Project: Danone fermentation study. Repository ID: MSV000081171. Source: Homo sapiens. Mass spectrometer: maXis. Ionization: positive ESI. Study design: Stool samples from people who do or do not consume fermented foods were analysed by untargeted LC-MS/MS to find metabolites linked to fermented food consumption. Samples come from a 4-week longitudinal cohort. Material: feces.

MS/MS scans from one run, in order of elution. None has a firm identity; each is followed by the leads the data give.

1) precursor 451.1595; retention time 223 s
85.027, 6 / 99.043, 13
105.033, 41 (C7H5O+) / 106.041, 9
127.038, 10 (C6H7O3+) / 145.049, 7 (C6H9O4+)
153.053, 20 / 185.080, 100 (C9H13O4+)
186.082, 13 / 209.077, 6
210.059, 5 / 249.076, 32 (C13H13O5+)
265.098, 6 / 267.084, 29 (C13H15O6+)
275.032, 5 / 293.104, 11
333.118, 7 (C14H21O9+) / 435.180, 6
Tentative composition C22H27O10+.

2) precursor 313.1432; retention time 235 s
105.033, 15 (C7H5O+) / 149.058, 100
181.062, 10 / 183.076, 13
195.078, 10 / 199.072, 11
207.078, 10 / 211.075, 56 (C14H11O2+)
235.114, 11 / 237.089, 9
249.124, 12 / 251.104, 18
267.133, 9 / 277.121, 34 (C19H17O2+)
278.129, 13 (C19H18O2+•) / 295.132, 83 (C19H19O3+)
296.136, 15 / 313.143, 76 (C19H21O4+ (precursor))
Likely formula C19H20O4 ([M+H]+, ion C19H21O4+). A better scan would help confirm this.

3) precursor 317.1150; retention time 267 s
105.034, 11 (C7H5O+) / 107.051, 9
149.029, 3 / 149.060, 100 (C9H9O2+)
150.064, 13 / 211.073, 6 (C12H12NaO2+)
317.116, 32 (C19H18NaO3+ (precursor))
Tentative composition C19H18NaO3+. This ion alone may not settle the call.

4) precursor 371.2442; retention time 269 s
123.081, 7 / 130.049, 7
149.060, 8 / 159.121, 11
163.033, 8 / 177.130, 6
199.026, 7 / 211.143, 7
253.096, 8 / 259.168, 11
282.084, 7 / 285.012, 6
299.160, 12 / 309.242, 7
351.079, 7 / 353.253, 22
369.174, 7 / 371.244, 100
Fragments with one fitting formula: 123.081 C8H11O+. No confident formula. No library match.

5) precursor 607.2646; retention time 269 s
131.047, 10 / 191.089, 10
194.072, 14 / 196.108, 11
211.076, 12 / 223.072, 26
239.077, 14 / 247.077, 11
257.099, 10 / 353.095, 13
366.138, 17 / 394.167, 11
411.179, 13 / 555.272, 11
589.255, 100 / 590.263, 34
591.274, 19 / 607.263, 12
Mass differences fit H2O to 589.255. No confident formula. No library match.

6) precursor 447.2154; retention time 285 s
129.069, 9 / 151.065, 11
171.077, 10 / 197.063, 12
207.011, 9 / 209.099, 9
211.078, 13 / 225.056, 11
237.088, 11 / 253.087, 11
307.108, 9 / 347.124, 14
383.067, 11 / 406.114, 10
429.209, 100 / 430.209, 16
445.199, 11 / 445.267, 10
No confident formula. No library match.

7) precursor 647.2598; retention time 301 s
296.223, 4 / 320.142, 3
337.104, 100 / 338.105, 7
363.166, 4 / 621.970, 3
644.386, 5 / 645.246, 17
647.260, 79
Tentative formulas, best first: C27H43N4O12S+ (score 0.11, explains 88%). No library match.

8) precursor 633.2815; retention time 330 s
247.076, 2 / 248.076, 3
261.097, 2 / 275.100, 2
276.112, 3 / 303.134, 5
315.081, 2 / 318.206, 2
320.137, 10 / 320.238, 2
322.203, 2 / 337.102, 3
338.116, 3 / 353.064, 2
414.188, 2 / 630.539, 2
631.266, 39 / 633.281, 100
Tentative formulas, best first: C35H41N2O9+ (score 0.12, explains 84%). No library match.

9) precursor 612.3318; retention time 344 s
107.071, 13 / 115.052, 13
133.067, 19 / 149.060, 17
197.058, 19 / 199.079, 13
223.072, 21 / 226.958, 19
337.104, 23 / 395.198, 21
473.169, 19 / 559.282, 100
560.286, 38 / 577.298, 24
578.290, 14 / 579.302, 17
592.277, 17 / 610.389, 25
Tentative composition C38H46NO6+. This ion alone may not settle the call.

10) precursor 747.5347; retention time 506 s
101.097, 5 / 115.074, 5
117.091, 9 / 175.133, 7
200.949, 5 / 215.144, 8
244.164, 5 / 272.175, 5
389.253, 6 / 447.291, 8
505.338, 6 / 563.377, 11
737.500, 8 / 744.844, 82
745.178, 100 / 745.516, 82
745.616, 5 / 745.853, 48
Fragments with one fitting formula: 117.091 C6H13O2+, 101.097 C6H13O+. No confident formula. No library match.

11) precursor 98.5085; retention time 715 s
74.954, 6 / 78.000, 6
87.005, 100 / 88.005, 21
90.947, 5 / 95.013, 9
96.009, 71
No confident formula. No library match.
